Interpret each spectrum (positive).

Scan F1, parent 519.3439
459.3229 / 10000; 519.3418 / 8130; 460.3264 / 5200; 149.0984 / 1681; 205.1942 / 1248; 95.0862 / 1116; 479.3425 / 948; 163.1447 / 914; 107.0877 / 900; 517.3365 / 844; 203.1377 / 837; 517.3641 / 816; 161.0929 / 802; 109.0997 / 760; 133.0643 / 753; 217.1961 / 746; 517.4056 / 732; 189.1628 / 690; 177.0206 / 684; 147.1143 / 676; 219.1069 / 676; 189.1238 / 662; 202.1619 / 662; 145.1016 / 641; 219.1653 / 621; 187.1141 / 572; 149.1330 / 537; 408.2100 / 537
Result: Ion formula probably C32H48NaO4+. Retention 8.0 min.
Assigned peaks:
m/z 459.3229 C30H44NaO2+ (loss of C2H4O2)
m/z 205.1942 C15H25+
m/z 189.1628 C14H21+
m/z 161.0929 C9H14NaO+
m/z 149.1330 C11H17+
m/z 145.1016 C11H13+
m/z 133.0643 C9H9O+
m/z 95.0862 C7H11+

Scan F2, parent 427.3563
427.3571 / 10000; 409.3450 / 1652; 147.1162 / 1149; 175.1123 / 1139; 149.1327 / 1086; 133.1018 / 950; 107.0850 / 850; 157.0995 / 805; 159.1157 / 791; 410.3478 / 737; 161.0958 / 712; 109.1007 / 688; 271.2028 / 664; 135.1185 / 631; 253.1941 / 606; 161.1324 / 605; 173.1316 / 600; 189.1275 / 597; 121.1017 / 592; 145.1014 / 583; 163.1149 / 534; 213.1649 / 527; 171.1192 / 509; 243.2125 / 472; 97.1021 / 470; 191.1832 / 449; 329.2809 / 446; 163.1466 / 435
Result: C29H47O2+; most likely C29H46O2 as [M+H]+. No structure assigned. Class: Steroids and steroid derivatives. Retention 8.5 min.
Assigned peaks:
m/z 427.3571 precursor
m/z 409.3450 C29H45O+ (loss of H2O)
m/z 253.1941 C19H25+
m/z 189.1275 C13H17O+
m/z 175.1123 C12H15O+
m/z 173.1316 C13H17+
m/z 161.1324 C12H17+
m/z 161.0958 C11H13O+
m/z 149.1327 C11H17+
m/z 147.1162 C11H15+
m/z 145.1014 C11H13+
m/z 133.1018 C10H13+
m/z 121.1017 C9H13+
m/z 109.1007 C8H13+
m/z 107.0850 C8H11+
m/z 97.1021 C7H13+

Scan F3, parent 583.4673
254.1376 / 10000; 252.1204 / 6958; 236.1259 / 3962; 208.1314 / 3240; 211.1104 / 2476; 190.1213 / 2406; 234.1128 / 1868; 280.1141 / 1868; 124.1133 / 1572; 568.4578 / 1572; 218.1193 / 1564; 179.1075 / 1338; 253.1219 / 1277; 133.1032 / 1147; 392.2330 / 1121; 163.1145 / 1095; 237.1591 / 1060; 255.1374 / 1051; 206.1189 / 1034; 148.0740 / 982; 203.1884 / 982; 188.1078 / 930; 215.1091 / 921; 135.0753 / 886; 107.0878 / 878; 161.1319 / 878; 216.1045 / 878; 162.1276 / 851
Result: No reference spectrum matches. No confident formula. Small ions: 162.1276 C11H16N+, 161.1319 C12H17+. Retention 8.3 min.

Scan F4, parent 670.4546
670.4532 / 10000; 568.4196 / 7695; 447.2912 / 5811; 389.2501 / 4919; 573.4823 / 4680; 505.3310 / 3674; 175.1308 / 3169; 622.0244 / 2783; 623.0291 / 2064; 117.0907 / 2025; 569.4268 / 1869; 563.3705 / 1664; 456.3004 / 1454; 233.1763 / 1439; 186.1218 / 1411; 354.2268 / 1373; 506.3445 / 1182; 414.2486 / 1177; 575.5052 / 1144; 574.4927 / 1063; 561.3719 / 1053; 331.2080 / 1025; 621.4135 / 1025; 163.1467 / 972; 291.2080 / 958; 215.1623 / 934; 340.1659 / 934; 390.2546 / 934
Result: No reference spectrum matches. No confident formula. Small ions: 117.0907 C6H13O2+. Retention 8.0 min.

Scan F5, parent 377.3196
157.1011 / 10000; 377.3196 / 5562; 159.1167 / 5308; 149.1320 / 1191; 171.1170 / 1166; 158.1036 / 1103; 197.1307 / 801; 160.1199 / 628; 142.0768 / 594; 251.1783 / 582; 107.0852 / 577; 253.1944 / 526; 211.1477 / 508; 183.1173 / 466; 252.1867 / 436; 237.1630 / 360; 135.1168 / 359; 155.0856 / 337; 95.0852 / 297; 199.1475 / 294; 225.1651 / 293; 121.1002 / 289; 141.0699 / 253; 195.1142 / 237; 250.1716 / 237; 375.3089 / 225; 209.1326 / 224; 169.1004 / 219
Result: Ion formula probably C28H41+. Retention 8.1 min.
Assigned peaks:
m/z 377.3196 precursor
m/z 253.1944 C19H25+
m/z 251.1783 C19H23+
m/z 211.1477 C16H19+
m/z 183.1173 C14H15+
m/z 171.1170 C13H15+
m/z 159.1167 C12H15+
m/z 157.1011 C12H13+
m/z 149.1320 C11H17+
m/z 107.0852 C8H11+

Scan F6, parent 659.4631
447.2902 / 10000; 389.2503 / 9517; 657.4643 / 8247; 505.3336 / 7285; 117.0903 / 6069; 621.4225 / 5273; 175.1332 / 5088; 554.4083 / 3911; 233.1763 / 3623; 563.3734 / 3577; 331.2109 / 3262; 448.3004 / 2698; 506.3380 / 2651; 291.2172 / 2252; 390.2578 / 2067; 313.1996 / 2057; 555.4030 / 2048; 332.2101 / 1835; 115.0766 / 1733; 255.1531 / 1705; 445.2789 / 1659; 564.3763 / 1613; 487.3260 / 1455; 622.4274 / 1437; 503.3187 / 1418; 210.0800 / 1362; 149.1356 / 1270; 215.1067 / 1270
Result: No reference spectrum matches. No confident formula. Retention 8.0 min.

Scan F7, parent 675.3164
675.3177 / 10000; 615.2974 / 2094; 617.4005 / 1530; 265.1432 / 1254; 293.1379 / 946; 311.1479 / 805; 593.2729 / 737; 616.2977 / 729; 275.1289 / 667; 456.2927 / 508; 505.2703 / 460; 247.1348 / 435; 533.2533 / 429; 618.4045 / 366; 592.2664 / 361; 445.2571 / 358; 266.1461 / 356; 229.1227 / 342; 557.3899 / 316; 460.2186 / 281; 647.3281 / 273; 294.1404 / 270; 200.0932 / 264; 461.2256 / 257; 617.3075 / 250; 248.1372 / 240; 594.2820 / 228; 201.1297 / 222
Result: Ion formula probably C40H43N4O6+. This scan alone may not settle the call. Retention 8.1 min.
Assigned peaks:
m/z 675.3177 precursor
m/z 615.2974 C38H39N4O4+ (loss of C2H4O2)
m/z 594.2820 C35H38N4O5+•
m/z 592.2664 C35H36N4O5+•
m/z 533.2533 C33H33N4O3+
m/z 505.2703 C30H37N2O5+
m/z 461.2256 C36H29+
m/z 460.2186 C36H28+•
m/z 311.1479 C16H23O6+
m/z 293.1379 C16H21O5+
m/z 265.1432 C15H21O4+
m/z 247.1348 C18H17N+•
m/z 229.1227 C15H17O2+

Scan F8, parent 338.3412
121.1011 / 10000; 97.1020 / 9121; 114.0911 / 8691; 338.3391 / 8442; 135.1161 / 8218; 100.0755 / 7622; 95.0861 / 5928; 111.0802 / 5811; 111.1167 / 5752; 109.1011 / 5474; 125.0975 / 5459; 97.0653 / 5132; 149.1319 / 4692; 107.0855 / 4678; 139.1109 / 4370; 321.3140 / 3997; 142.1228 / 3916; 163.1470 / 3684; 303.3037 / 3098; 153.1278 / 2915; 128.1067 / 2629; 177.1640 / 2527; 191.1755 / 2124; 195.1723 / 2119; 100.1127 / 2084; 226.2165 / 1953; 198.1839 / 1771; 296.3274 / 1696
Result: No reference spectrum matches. No confident formula. Neutral losses: NH3 to 321.3140, H2O + NH3 to 303.3037. Small ions: 153.1278 C10H17O+, 142.1228 C8H16NO+, 135.1161 C10H15+, 121.1011 C9H13+, 114.0911 C6H12NO+, 111.1167 C8H15+, 111.0802 C7H11O+, 109.1011 C8H13+, 107.0855 C8H11+, 100.1127 C6H14N+, 100.0755 C5H10NO+, 97.0653 C6H9O+, 95.0861 C7H11+. Retention 8.4 min.

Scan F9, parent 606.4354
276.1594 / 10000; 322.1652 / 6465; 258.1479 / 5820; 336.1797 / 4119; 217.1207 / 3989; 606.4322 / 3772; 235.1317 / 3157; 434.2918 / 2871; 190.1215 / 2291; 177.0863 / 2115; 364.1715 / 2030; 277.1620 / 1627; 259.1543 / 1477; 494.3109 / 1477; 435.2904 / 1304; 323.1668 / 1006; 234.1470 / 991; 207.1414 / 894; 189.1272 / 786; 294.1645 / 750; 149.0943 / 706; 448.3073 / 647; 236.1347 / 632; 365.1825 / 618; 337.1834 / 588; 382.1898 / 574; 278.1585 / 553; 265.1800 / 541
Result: Ion formula probably C35H60NO7+. This scan alone may not settle the call. Retention 8.5 min.
Assigned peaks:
m/z 606.4322 precursor
m/z 494.3109 C27H44NO7+
m/z 448.3073 C26H42NO5+
m/z 434.2918 C25H40NO5+
m/z 336.1797 C18H26NO5+
m/z 322.1652 C17H24NO5+
m/z 278.1585 C12H24NO6+
m/z 276.1594 C16H22NO3+
m/z 265.1800 C16H25O3+
m/z 259.1543 C13H23O5+
m/z 258.1479 C16H20NO2+
m/z 189.1272 C13H17O+

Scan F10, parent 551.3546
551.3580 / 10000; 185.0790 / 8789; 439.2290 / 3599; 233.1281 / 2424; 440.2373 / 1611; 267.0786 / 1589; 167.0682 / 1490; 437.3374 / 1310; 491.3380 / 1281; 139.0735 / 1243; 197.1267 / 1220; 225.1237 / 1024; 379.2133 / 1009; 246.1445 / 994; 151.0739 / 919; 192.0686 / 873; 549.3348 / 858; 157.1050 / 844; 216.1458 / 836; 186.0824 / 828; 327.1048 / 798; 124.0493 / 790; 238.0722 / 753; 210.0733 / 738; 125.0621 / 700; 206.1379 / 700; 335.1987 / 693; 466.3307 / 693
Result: C29H52NaO8+; most likely C29H52O8 as [M+Na]+. No structure assigned. This scan alone may not settle the call. Retention 8.1 min.
Assigned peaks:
m/z 551.3580 precursor
m/z 491.3380 C29H47O6+ (loss of H5NaO2)
m/z 439.2290 C21H36NaO8+
m/z 327.1048 C13H20NaO8+
m/z 185.0790 C7H14NaO4+
m/z 167.0682 C7H12NaO3+
m/z 151.0739 C7H12NaO2+
m/z 139.0735 C6H12NaO2+

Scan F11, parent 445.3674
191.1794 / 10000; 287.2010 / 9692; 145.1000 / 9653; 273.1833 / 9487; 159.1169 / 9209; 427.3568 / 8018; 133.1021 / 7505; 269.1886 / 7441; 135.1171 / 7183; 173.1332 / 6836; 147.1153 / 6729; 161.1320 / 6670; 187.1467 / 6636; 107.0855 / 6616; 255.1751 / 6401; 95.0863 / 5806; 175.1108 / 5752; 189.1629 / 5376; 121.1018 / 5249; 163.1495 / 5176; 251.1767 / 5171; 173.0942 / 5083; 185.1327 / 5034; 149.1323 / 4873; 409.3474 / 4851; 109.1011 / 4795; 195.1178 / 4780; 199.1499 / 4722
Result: Ion formula C29H49O3+; adduct and structure open. This scan alone may not settle the call. Retention 8.3 min.
Assigned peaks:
m/z 427.3568 C29H47O2+ (loss of H2O)
m/z 409.3474 C29H45O+ (loss of 2 H2O)
m/z 287.2010 C19H27O2+
m/z 191.1794 C14H23+
m/z 189.1629 C14H21+
m/z 185.1327 C14H17+
m/z 175.1108 C12H15O+
m/z 173.1332 C13H17+
m/z 161.1320 C12H17+
m/z 159.1169 C12H15+
m/z 149.1323 C11H17+
m/z 135.1171 C10H15+
m/z 133.1021 C10H13+
m/z 121.1018 C9H13+
m/z 109.1011 C8H13+
m/z 107.0855 C8H11+
m/z 95.0863 C7H11+

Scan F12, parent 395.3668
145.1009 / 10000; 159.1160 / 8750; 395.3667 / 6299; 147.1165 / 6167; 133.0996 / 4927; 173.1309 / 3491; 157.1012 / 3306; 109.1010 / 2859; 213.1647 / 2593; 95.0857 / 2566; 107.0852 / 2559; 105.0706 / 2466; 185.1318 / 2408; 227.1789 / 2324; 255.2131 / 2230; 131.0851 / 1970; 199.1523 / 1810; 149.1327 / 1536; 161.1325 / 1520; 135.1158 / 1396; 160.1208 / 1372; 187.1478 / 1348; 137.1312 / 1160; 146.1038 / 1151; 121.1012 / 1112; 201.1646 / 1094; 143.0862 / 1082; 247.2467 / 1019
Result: Ion formula probably C29H47+. Class: Steroids and steroid derivatives. Retention 8.5 min.
Assigned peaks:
m/z 395.3667 precursor
m/z 227.1789 C17H23+
m/z 213.1647 C16H21+
m/z 201.1646 C15H21+
m/z 187.1478 C14H19+
m/z 185.1318 C14H17+
m/z 161.1325 C12H17+
m/z 159.1160 C12H15+
m/z 157.1012 C12H13+
m/z 149.1327 C11H17+
m/z 147.1165 C11H15+
m/z 145.1009 C11H13+
m/z 143.0862 C11H11+
m/z 131.0851 C10H11+
m/z 121.1012 C9H13+
m/z 109.1010 C8H13+
m/z 107.0852 C8H11+
m/z 105.0706 C8H9+
m/z 95.0857 C7H11+
Possible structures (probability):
Ikshusterol, CCC(CCC(C)C1CCC2C3C(O)C=C4CC(O)CCC4(C)C3CCC12C)C(C)C as [M+H-2H2O]+, p=0.19
Stigmast-4-ene-3,6-diol, CCC(CCC(C)C1CCC2C3CC(O)C4=CC(O)CCC4(C)C3CCC12C)C(C)C as [M+H-2H2O]+, p=0.04
CCC(CCC(C)C1CCC2C3C=CC4=CC=CCC4(C)C3CCC12C)C(C)C as [M+H]+, p=0.04
not listed, p=0.73

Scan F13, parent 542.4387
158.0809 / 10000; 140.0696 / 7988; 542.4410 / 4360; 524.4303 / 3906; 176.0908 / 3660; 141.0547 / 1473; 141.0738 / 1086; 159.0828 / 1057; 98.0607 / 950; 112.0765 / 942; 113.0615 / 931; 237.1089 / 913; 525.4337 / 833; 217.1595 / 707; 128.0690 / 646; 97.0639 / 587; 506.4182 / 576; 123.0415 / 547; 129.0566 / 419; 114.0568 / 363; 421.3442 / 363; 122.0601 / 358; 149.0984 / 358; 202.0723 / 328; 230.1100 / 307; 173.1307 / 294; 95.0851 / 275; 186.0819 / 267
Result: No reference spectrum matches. No confident formula. Neutral losses: H2O to 524.4303. Small ions: 158.0809 C7H12NO3+, 141.0547 C7H9O3+, 98.0607 C5H8NO+. Retention 8.5 min.

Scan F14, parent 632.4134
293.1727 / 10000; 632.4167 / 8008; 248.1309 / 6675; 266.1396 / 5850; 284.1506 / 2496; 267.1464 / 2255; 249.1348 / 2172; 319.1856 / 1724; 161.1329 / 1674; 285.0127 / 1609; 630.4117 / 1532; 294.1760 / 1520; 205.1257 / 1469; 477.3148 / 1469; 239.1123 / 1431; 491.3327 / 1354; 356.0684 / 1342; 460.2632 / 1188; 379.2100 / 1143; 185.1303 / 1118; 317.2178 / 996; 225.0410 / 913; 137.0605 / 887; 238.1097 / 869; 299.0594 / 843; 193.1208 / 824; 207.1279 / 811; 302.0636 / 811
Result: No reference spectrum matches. No confident formula. Small ions: 161.1329 C12H17+. Retention 8.2 min.

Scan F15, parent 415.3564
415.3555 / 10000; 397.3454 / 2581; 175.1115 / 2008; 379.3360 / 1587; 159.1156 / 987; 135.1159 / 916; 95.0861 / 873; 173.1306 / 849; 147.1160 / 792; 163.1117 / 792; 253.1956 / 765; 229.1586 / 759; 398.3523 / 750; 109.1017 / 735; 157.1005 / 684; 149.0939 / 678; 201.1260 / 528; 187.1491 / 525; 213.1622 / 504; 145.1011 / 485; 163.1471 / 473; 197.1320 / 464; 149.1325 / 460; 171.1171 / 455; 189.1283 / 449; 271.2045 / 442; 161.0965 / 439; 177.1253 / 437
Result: C28H47O2+; most likely C28H46O2 as [M+H]+. No structure assigned. Retention 8.4 min.
Assigned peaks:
m/z 415.3555 precursor
m/z 397.3454 C28H45O+ (loss of H2O)
m/z 379.3360 C28H43+ (loss of 2 H2O)
m/z 271.2045 C19H27O+
m/z 229.1586 C16H21O+
m/z 197.1320 C15H17+
m/z 189.1283 C13H17O+
m/z 175.1115 C12H15O+
m/z 171.1171 C13H15+
m/z 163.1471 C12H19+
m/z 163.1117 C11H15O+
m/z 161.0965 C11H13O+
m/z 157.1005 C12H13+
m/z 149.1325 C11H17+
m/z 147.1160 C11H15+
m/z 145.1011 C11H13+
m/z 135.1159 C10H15+
m/z 109.1017 C8H13+
m/z 95.0861 C7H11+
Possible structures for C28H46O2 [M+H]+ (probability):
CC(C)C(C)CCC(C)C1CCC2C3C(C=O)=C4CC(O)CCC4(C)C3CCC12C, p=0.17
7-Ketocampesterol, CC(C)C(C)CCC(C)C1CCC2C3C(=O)C=C4CC(O)CCC4(C)C3CCC12C, p=0.12
CCC(CCCC1CCC2C3C(=O)C=C4CC(O)CCC4(C)C3CCC12C)C(C)C, p=0.03
not listed, p=0.68

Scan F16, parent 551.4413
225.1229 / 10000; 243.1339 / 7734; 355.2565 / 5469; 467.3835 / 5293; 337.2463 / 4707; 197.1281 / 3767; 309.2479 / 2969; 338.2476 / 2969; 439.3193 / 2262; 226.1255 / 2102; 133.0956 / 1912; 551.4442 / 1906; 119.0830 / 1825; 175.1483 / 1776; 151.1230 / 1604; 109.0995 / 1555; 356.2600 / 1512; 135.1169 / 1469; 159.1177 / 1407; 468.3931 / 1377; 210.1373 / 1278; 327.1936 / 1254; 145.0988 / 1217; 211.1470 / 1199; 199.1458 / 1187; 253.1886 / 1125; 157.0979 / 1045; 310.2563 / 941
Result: Ion formula probably C32H59N2O5+. Retention 8.5 min.
Assigned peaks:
m/z 551.4442 precursor
m/z 467.3835 C27H51N2O4+ (loss of C5H8O)
m/z 243.1339 C11H19N2O4+
m/z 225.1229 C11H17N2O3+
m/z 197.1281 C10H17N2O2+
m/z 175.1483 C13H19+
m/z 159.1177 C12H15+
m/z 157.0979 C7H13N2O2+
m/z 151.1230 C9H15N2+
m/z 135.1169 C10H15+

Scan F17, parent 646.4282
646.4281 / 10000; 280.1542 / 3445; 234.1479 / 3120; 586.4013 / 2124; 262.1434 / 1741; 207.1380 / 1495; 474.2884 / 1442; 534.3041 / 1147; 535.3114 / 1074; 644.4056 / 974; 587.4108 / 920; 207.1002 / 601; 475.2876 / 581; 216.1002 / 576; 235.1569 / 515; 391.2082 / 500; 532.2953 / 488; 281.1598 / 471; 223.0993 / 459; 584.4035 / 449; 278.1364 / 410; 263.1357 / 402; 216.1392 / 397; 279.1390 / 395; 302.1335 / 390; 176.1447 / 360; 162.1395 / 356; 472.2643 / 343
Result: Ion formula probably C35H61NNaO8+. This scan alone may not settle the call. Retention 8.3 min.
Assigned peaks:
m/z 646.4281 precursor
m/z 584.4035 C34H57NaO6+•
m/z 535.3114 C27H46NNaO8+•
m/z 534.3041 C27H45NNaO8+
m/z 391.2082 C20H32NaO6+
m/z 280.1542 C15H22NO4+
m/z 279.1390 C19H19O2+
m/z 278.1364 C13H21NNaO4+
m/z 262.1434 C15H20NO3+
m/z 235.1569 C14H21NO2+•
m/z 234.1479 C14H20NO2+
m/z 223.0993 C15H13NO+•
m/z 216.1392 C14H18NO+
m/z 216.1002 C11H15NNaO2+
m/z 207.1380 C13H19O2+
m/z 162.1395 C12H18+•

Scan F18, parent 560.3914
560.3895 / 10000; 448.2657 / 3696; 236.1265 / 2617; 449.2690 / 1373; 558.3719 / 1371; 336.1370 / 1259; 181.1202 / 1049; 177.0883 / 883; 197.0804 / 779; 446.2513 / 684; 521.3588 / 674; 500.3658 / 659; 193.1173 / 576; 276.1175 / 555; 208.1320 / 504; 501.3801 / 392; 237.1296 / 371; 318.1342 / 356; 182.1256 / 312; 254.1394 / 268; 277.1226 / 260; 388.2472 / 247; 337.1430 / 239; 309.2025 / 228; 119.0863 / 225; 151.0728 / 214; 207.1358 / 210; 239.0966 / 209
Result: C31H55NNaO6+; most likely C31H55NO6 as [M+Na]+. No structure assigned. This scan alone may not settle the call. Retention 8.3 min.
Assigned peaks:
m/z 560.3895 precursor
m/z 448.2657 C23H39NNaO6+
m/z 446.2513 C23H37NNaO6+
m/z 388.2472 C21H35NNaO4+
m/z 309.2025 C16H30NaO4+
m/z 254.1394 C13H20NO4+
m/z 236.1265 C11H19NNaO3+
m/z 207.1358 C11H20NaO2+
m/z 197.0804 C10H13O4+
m/z 181.1202 C9H18NaO2+
m/z 177.0883 C9H14NaO2+
m/z 151.0728 C7H12NaO2+
m/z 119.0863 C9H11+

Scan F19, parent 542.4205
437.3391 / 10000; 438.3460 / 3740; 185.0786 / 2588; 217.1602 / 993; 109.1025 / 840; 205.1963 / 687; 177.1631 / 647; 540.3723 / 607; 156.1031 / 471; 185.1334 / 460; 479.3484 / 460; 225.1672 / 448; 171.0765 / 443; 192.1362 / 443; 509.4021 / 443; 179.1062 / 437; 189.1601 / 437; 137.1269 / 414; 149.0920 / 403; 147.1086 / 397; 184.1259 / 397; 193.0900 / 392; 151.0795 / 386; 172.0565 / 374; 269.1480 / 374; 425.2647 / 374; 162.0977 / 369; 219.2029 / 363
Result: Ion formula probably C34H56NO4+. Retention 8.1 min.

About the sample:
Source: Atta texana
Instrument: maXis
This injection: material: fungus garden; method: C18 reversed phase LC, maXis Q-TOF, ESI positive; setting: fungus garden layer A; extract: dichloromethane-methanol (2:1)
Title: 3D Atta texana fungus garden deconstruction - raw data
